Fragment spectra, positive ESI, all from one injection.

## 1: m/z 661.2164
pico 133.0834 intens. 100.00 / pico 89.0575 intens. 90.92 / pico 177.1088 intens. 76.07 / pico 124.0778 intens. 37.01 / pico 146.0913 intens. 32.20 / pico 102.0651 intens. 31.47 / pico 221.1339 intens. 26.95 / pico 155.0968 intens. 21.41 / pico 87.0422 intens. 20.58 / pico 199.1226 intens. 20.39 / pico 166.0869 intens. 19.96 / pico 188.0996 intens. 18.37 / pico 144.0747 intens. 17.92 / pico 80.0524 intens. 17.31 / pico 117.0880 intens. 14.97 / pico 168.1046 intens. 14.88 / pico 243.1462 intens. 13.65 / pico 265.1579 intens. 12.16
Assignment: Low-mass fragments fit 146.0913 C5H12N3O2+, 102.0651 C3H8N3O+. tR 4.4 min.

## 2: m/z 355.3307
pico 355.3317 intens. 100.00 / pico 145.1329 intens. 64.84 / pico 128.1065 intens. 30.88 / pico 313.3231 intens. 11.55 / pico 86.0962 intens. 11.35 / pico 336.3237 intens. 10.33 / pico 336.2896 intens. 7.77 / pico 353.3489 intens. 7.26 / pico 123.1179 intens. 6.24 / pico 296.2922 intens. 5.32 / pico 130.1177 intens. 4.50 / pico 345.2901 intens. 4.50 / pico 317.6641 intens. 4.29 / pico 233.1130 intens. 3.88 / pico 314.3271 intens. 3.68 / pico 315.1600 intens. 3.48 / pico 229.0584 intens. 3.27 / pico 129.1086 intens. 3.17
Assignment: Best ion formula, uncertain: C21H43N2O2+. tR 6.1 min.
Peak formulas, by exact mass: 355.3317 = C21H43N2O2+ precursor; 313.3231 = C19H41N2O+ loss of C2H2O; 296.2922 = C19H38NO+ loss of C2H5NO; 145.1329 = C7H17N2O+; 128.1065 = C7H14NO+; 123.1179 = C9H15+; 86.0962 = C5H12N+
Chance of each structure for C21H42N2O2 [M+H]+: CCCCCCCCCCCCCC(=O)NCCCCCNC(C)=O (in silico), p=0.10; none of these, p=0.90

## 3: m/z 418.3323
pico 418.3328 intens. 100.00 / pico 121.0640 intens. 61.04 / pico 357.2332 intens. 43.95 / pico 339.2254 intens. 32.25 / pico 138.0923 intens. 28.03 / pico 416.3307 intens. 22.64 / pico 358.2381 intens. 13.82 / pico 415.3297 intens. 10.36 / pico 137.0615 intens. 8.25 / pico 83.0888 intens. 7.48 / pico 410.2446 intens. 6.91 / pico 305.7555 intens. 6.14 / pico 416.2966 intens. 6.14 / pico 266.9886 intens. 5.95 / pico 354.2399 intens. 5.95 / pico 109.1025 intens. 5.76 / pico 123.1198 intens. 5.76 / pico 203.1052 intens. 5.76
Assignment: Composition C26H44NO3+; not identified further. tR 6.4 min.

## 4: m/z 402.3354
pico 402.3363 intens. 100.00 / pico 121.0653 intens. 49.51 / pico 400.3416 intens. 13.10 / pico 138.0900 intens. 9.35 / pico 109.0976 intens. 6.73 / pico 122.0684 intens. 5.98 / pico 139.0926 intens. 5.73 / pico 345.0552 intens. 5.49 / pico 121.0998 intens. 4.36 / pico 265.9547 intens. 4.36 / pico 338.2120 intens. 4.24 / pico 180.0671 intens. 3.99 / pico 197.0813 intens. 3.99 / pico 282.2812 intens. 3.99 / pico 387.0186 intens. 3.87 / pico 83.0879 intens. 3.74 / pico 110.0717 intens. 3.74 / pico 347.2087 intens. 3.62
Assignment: C26H44NO2+; most likely C26H43NO2 as [M+H]+. No structure assigned. tR 7.3 min.
Peak formulas, by exact mass: 402.3363 = C26H44NO2+ precursor; 138.0900 = C8H12NO+; 121.0998 = C9H13+; 121.0653 = C8H9O+

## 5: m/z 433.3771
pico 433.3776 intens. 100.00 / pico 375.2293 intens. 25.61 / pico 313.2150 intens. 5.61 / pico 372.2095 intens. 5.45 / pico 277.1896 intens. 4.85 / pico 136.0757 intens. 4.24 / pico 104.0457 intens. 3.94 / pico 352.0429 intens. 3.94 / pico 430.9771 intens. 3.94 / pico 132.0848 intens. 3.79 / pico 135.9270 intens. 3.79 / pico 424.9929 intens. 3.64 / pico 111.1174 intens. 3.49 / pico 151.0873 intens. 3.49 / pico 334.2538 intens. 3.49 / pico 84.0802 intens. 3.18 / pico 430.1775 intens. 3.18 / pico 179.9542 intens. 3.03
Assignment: Low-mass fragments fit 111.1174 C8H15+, 84.0802 C5H10N+. tR 7.4 min.

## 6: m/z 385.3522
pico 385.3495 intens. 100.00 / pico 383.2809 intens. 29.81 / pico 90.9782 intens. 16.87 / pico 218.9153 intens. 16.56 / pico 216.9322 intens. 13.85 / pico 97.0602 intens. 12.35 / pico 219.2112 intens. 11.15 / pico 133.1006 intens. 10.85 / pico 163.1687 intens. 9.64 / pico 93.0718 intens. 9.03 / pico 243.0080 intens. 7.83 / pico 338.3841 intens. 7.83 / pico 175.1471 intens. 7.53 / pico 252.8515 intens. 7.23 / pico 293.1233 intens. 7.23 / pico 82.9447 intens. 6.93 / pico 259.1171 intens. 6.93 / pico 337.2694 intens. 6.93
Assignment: Low-mass fragments fit 133.1006 C10H13+. tR 9.3 min.

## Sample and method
Source: Homo sapiens
Mass spectrometer: impact
Material: feces
Clinical group: healthy
Method: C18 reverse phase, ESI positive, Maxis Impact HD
Extract: ethanol-water (9:1)
Time: day 6
Title: Malawi Legume Study
MassIVE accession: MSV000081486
